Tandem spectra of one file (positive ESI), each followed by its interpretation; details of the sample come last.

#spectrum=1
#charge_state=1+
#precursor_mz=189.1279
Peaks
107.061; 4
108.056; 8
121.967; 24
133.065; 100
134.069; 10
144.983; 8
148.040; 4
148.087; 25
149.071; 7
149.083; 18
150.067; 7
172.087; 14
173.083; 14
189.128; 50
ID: Tentative composition C13H17O+. tR 331 s.
Assigned peaks: 133.065 C9H9O+ (loss of C4H8) | 189.128 C13H17O+ (precursor)

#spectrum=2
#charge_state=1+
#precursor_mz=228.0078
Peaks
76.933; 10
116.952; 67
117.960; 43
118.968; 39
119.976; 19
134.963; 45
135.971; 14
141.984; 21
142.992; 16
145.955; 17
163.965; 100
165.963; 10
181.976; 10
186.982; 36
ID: Likely inorganic or metal-containing ion. tR 349 s.

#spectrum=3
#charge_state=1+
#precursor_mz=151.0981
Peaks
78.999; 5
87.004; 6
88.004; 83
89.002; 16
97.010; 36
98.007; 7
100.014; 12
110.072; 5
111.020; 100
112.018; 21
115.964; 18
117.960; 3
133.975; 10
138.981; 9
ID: Tentative composition C7H11N4+. This spectrum alone may not be enough to confirm it. Some main peaks are unassigned, so the spectrum may be mixed. tR 353 s.

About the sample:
Organism: Mus musculus
Acquired on: Q Exactive
Study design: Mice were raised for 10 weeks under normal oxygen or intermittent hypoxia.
Sample: material: pulmonary artery
Project: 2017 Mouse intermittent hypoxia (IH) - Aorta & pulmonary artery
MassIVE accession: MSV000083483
